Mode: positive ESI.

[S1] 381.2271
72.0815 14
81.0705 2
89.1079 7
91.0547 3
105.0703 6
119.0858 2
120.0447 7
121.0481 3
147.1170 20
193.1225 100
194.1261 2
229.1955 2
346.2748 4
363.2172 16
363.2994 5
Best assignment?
Mass differences fit H2O to 363.2172. By mass alone: 147.1170 C11H15+, 105.0703 C8H9+, 89.1079 C4H13N2+, 72.0815 C4H10N+. Retention time: 10.4 min.

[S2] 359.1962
81.0706 5 C6H9+
86.0971 8 C5H12N+
93.0705 7 C7H9+
95.0861 7 C7H11+
97.0653 6 C6H9O+
109.1017 5 C8H13+
116.0710 10 C5H10NO2+
130.0655 7 C9H8N+
144.0811 20 C10H10N+
162.0680 5
168.0809 5 C12H10N+
180.0811 48 C13H10N+
188.0711 14 C11H10NO2+
196.0761 10 C13H10NO+
205.0614 12 C10H9N2O3+
221.0381 6
249.0333 28
260.1444 5 C19H18N+
278.1551 7 C19H20NO+
282.1495 10 C18H20NO2+
286.1806 42 C18H24NO2+
295.0211 18
296.1653 10 C19H22NO2+
298.1805 8 C19H24NO2+
306.1494 8 C20H20NO2+
324.0513 7
324.1601 32 C20H22NO3+
342.1705 100 C20H24NO4+
What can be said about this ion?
Ion formula probably C20H27N2O4+. Retention time: 10.7 min.

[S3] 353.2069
60.0453 16 C2H6NO+
70.0659 19 C4H8N+
81.0705 11 C6H9+
82.0658 18 C5H8N+
84.0450 11 C4H6NO+
84.0814 100 C5H10N+
86.0970 15 C5H12N+
88.0763 43 C4H10NO+
95.0498 10 C6H7O+
102.0555 12 C4H8NO2+
114.0553 12 C5H8NO2+
120.0811 38 C8H10N+
130.0502 13 C5H8NO3+
130.0865 15 C6H12NO2+
140.0345 11 C6H6NO3+
148.0608 23 C5H10NO4+
159.0919 14 C10H11N2+
178.0863 14 C10H12NO2+
188.0710 21 C11H10NO2+
206.0274 15
209.1653 38 C12H21N2O+
236.0380 11
262.1804 16 C16H24NO2+
289.1917 88 C17H25N2O2+
307.2017 70 C17H27N2O3+
334.2385 19
335.2400 19
353.2067 21 C18H29N2O5+ (precursor)
Annotation?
Ion formula probably C18H29N2O5+. Retention time: 10.0 min.

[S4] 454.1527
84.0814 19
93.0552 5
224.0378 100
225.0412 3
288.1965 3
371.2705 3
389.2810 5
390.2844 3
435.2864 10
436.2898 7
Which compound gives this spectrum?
Formula candidates: C21H28NO8S+ 0.25. By mass alone: 84.0814 C5H10N+. Possible markers: 84.0814 (lysine or pipecolate immonium). Retention time: 10.8 min.

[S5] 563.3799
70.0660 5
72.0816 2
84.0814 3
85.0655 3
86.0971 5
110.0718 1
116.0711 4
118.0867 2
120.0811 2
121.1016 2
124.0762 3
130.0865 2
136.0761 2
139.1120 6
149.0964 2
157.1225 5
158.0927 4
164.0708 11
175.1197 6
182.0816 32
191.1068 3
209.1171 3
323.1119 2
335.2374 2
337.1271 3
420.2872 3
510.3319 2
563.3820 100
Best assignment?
Formula candidates: C30H51N4O6+ 0.12. By mass alone: 158.0927 C6H12N3O2+, 120.0811 C8H10N+, 118.0867 C5H12NO2+, 116.0711 C5H10NO2+, 86.0971 C5H12N+, 85.0655 C5H9O+, 84.0814 C5H10N+, 72.0816 C4H10N+, 70.0660 C4H8N+. Possible markers: 70.0660 (proline immonium). Retention time: 10.1 min.

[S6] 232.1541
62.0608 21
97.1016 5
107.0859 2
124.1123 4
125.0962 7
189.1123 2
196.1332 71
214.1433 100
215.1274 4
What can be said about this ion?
Ion formula C11H22NO4+; adduct and structure open. Retention time: 9.9 min.

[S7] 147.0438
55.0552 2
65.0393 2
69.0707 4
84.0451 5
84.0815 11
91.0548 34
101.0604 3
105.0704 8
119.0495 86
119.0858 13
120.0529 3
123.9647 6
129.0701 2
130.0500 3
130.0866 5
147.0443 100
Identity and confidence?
Mass differences fit CO to 119.0495. By mass alone: 91.0548 C7H7+, 84.0815 C5H10N+, 84.0451 C4H6NO+. Possible markers: 91.0548 (benzyl or tropylium). Retention time: 10.5 min.

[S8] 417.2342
70.0660 25 C4H8N+
72.0816 14 C4H10N+
84.0450 4 C4H6NO+
84.0814 16 C5H10N+
86.0608 4 C4H8NO+
86.0971 100 C5H12N+
102.0555 8 C4H8NO2+
110.0717 5 C5H8N3+
114.0556 5 C5H8NO2+
116.0710 12 C5H10NO2+
120.0809 3
129.1025 5 C6H13N2O+
130.0504 4
130.0866 7 C6H12NO2+
142.0866 20 C7H12NO2+
143.0901 7
170.0814 9 C8H12NO3+
171.0856 4
189.1240 20 C8H17N2O3+
201.1239 51 C9H17N2O3+
229.1186 14 C10H17N2O4+
255.0655 16
293.1456 3
294.1367 45
295.1406 13
364.2847 4
381.3127 6
399.3229 11
Annotation?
Ion C18H33N4O7+, likely [M+H]+ of C18H32N4O7; structure open. Class: Polypeptides. This scan alone may not settle the call. Retention time: 9.9 min.

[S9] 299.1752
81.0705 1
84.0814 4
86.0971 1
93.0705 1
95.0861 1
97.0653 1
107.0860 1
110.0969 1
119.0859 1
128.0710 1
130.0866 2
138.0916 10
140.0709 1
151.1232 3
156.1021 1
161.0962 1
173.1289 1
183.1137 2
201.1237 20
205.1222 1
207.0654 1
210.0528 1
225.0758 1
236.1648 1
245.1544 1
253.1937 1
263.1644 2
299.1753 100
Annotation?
By mass alone: 151.1232 C9H15N2+, 84.0814 C5H10N+. Possible markers: 84.0814 (lysine or pipecolate immonium). Retention time: 10.2 min.

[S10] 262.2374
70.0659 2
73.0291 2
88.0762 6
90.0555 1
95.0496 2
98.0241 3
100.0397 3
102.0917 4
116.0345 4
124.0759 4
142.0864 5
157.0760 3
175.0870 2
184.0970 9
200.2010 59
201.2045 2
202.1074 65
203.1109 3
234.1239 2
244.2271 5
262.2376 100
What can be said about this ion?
Ion formula probably C14H32NO3+. This scan alone may not settle the call. Retention time: 9.7 min.

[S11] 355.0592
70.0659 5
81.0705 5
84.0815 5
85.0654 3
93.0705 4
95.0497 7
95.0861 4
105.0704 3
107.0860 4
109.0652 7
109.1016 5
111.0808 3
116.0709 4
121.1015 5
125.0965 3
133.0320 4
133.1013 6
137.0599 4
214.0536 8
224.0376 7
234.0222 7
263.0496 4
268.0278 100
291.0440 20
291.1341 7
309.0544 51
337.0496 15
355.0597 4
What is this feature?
Formula candidates: C14H15N2O7S+ 0.67; C15H16FN2O3S2+ 0.32. Top candidate: [M+H]+ of C14H14N2O7S. Under C14H15N2O7S+: fragments: 337.0496 C14H13N2O6S+, 309.0544 C13H13N2O5S+, 291.0440 C13H11N2O4S+, 268.0278 C11H10NO5S+, 234.0222 C11H8NO3S+, 224.0376 C10H10NO3S+, 214.0536 C9H12NO3S+, 133.1013 C10H13+, 133.0320 C5H9O2S+, 116.0709 C5H10NO2+, 109.0652 C7H9O+, 95.0861 C7H11+, 95.0497 C6H7O+, 93.0705 C7H9+, 84.0815 C5H10N+, 81.0705 C6H9+, 70.0659 C4H8N+. Mass differences fit H2O to 337.0496, CH2O2 to 309.0544, CH2O2 + H2O to 291.0440. Retention time: 10.5 min.

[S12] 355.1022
70.0660 9
81.0706 5 C6H9+
84.0815 6
85.0291 5 C4H5O2+
86.0971 3
93.0706 3
95.0498 5 C6H7O+
95.0862 3
105.0340 100 C7H5O+
107.0859 3
109.0654 4 C7H9O+
109.1018 4 C8H13+
113.0237 3
114.0667 3
116.0711 4
121.1015 3
123.0445 7 C7H7O2+
134.0968 7
141.0186 4
146.0605 3
153.0914 4 C9H13O2+
174.0553 10
179.0707 36 C10H11O3+
197.0810 3
233.1539 5
283.1696 5
301.1804 5
319.1913 4
Identity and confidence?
Ion formula C16H19O9+; adduct and structure open. Retention time: 10.2 min.
Possible structures for C16H20O10 [M+H-H2O]+ (probability): O=C(OCC(O)COC1OC(C(=O)O)C(O)C(O)C1O)c1ccccc1 30%; other 70%

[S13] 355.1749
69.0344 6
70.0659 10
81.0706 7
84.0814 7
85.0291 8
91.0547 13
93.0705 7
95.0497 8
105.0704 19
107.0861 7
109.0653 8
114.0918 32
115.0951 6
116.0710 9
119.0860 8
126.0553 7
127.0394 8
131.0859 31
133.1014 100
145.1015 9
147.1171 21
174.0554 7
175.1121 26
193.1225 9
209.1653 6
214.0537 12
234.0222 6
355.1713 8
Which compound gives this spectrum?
Mass differences fit C6H12O6 to 175.1121. By mass alone: 147.1171 C11H15+, 145.1015 C11H13+, 133.1014 C10H13+, 131.0859 C10H11+, 119.0860 C9H11+, 116.0710 C5H10NO2+, 107.0861 C8H11+, 105.0704 C8H9+, 95.0497 C6H7O+, 93.0705 C7H9+, 91.0547 C7H7+, 85.0291 C4H5O2+, 84.0814 C5H10N+, 81.0706 C6H9+, 70.0659 C4H8N+, 69.0344 C4H5O+. Retention time: 10.4 min.

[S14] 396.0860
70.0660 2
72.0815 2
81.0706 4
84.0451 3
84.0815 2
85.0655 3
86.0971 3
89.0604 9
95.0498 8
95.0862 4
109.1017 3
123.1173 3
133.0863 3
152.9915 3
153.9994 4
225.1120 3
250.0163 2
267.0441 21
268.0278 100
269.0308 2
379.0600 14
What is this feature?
Formula candidates: C16H18N3O7S+ 0.84. Under C16H18N3O7S+: assigned ions: 379.0600 C16H15N2O7S+, 268.0278 C11H10NO5S+, 267.0441 C11H11N2O4S+, 153.9994 C2H4NO7+, 95.0862 C7H11+, 95.0498 C6H7O+, 89.0604 C4H9O2+. Mass differences fit NH3 to 379.0600, C5H7NO3 to 267.0441. Retention time: 10.3 min.

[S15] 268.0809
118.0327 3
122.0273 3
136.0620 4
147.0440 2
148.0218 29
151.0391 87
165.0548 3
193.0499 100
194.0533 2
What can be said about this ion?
Formula candidates: C12H14NO6+ 0.64. Top candidate: [M+H]+ of C12H13NO6. Under C12H14NO6+: fragment formulas: 193.0499 C10H9O4+, 151.0391 C8H7O3+. Mass differences fit C2H5NO2 to 193.0499. Retention time: 10.1 min.

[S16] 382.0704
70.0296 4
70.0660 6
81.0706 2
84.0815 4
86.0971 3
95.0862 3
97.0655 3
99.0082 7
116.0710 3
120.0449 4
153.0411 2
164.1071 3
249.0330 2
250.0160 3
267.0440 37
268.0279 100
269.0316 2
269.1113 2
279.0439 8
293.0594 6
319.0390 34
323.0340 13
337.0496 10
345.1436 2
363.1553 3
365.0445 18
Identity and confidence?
Formula candidates: C15H16N3O7S+ 0.81. Under C15H16N3O7S+: main product ions: 365.0445 C15H13N2O7S+, 337.0496 C14H13N2O6S+, 323.0340 C13H11N2O6S+, 319.0390 C14H11N2O5S+, 293.0594 C13H13N2O4S+, 279.0439 C12H11N2O4S+, 268.0279 C11H10NO5S+, 267.0440 C11H11N2O4S+, 99.0082 C4H3O3+, 84.0815 C5H10N+, 70.0660 C4H8N+. Mass differences fit NH3 to 365.0445. Retention time: 10.3 min.

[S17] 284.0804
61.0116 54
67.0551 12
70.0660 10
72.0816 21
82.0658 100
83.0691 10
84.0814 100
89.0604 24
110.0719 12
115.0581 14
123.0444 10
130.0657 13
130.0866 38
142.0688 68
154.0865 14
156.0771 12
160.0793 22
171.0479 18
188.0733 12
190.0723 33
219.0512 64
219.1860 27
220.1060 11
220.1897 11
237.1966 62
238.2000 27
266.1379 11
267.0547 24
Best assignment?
Formula candidates: C9H18NO7S+ 0.46; C10H14N5O3S+ 0.24. Mass differences fit NH3 to 267.0547. By mass alone: 156.0771 C6H10N3O2+, 130.0657 C9H8N+, 89.0604 C4H9O2+, 84.0814 C5H10N+, 82.0658 C5H8N+, 72.0816 C4H10N+, 70.0660 C4H8N+, 67.0551 C5H7+. Possible markers: 89.0604 (polyethylene glycol unit), 84.0814 (lysine or pipecolate immonium). Retention time: 9.9 min.

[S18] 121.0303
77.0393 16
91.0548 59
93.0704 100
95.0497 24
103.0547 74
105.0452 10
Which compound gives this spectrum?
By mass alone: 77.0393 C6H5+. Retention time: 10.5 min.

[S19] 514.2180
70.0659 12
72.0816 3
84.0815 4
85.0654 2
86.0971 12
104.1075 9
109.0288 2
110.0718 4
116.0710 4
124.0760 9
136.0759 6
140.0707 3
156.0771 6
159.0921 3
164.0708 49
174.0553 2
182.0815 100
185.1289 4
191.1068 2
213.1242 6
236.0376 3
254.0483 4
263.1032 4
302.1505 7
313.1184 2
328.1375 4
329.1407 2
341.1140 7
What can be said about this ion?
By mass alone: 156.0771 C6H10N3O2+, 104.1075 C5H14NO+, 86.0971 C5H12N+, 70.0659 C4H8N+. Retention time: 10.1 min.

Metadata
Species: Mus musculus
MS platform: Q-Exactive
Study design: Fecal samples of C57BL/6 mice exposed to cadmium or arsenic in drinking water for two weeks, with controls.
Run details: strain: C57BL/6; method: nanoLC Q-Exactive positive DDA; time: 2 weeks exposure; material: feces; medium: drinking water
Title: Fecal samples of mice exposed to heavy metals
